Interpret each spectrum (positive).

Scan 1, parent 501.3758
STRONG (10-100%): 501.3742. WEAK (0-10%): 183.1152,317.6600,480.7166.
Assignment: [M+Na]+ of C26H54O7; a weak lead is 3,6,9,12,15,18-Hexaoxadotriacontan-1-ol, CCCCCCCCCCCCCCOCCOCCOCCOCCOCCOCCO or something close to it. This scan alone may not settle the call. (p = 0.66). tR 8.4 min.
Ranked candidates for C26H54O7 [M+Na]+: 3,6,9,12,15,18-Hexaoxadotriacontan-1-ol, CCCCCCCCCCCCCCOCCOCCOCCOCCOCCOCCO 0.66; not listed 0.34
Peak formulas, by exact mass: 501.3742 = precursor; 183.1152 = C14H15+

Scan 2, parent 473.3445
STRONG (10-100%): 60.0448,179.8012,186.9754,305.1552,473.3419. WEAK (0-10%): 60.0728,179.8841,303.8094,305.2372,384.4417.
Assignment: Ion C24H50NaO7+, likely [M+Na]+ of C24H50O7; structure open. tR 7.7 min.

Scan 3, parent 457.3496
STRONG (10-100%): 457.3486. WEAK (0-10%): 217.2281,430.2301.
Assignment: Ion formula probably C24H50NaO6+. This scan alone may not settle the call. tR 8.2 min.

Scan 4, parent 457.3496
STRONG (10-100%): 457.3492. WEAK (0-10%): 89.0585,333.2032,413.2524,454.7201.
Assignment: Ion formula probably C24H50NaO6+. This scan alone may not settle the call. tR 8.3 min.

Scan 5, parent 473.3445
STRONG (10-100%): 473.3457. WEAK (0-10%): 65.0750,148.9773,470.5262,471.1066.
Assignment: Ion formula probably C24H50NaO7+. This scan alone may not settle the call. tR 8.4 min.

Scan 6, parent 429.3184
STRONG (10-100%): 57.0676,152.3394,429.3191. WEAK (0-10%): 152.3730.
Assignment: Ion formula probably C22H46NaO6+. This scan alone may not settle the call. tR 8.2 min.

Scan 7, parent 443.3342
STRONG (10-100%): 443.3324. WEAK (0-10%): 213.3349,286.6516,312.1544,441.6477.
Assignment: Ion formula probably C23H48NaO6+. This scan alone may not settle the call. tR 8.6 min.

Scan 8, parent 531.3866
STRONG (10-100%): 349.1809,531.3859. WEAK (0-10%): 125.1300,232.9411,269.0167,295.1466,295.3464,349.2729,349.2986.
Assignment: Ion formula probably C27H56NaO8+. This ion alone may not settle the call. (p = 0.70). tR 8.0 min.
Peak formulas, by exact mass: 531.3859 = precursor; 349.1809 = C14H30NaO8+ (C13H26 lost)

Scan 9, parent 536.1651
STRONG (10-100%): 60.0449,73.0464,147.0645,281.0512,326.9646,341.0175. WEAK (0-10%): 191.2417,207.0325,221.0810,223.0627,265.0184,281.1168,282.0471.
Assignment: Likely siloxane background ion. (p = 0.95). tR 7.7 min.

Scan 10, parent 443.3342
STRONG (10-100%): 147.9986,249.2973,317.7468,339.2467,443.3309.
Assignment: Ion formula probably C23H48NaO6+. This scan alone may not settle the call. tR 7.7 min.

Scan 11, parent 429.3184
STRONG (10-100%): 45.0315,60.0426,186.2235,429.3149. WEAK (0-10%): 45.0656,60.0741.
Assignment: Ion formula probably C22H46NaO6+. This scan alone may not settle the call. Some main peaks are unassigned, so the spectrum may be mixed. tR 8.1 min.

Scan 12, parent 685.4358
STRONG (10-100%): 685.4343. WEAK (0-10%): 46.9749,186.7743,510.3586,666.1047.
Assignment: Ion formula C42H63NaO4P+; adduct and structure open. This ion alone may not settle the call. tR 8.7 min.

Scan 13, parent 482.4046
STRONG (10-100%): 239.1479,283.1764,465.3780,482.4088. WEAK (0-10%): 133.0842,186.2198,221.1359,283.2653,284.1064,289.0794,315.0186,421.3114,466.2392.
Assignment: Ion formula C25H56NO7+; adduct and structure open. This scan alone may not settle the call. tR 7.7 min.

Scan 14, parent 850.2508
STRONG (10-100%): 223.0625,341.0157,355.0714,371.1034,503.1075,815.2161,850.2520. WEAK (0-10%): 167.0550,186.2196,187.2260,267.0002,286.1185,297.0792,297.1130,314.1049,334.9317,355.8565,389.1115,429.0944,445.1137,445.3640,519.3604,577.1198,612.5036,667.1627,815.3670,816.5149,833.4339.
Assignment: Likely siloxane background ion. (p = 0.95). tR 7.5 min.

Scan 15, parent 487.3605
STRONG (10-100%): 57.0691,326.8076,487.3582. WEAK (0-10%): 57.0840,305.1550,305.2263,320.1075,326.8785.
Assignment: Ion C25H52NaO7+, likely [M+Na]+ of C25H52O7; structure open. This scan alone may not settle the call. (p = 0.72). tR 8.0 min.
Ranked candidates for C25H52O7 [M+Na]+: CCCCCCCCCCCCCOCCOCCOCCOCCOCCOCCO 0.35; CC(C)CCCCCCCCCCOCCOCCOCCOCCOCCOCCO 0.03; not listed 0.62
Peak formulas, by exact mass: 487.3582 = precursor; 305.1550 = C12H26NaO7+ (C13H26 lost); 57.0691 = C4H9+

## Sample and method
Species: Thapsia garganica
Preparation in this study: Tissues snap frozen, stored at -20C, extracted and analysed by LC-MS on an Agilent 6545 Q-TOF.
Data set: Thapsia Chemical Defense
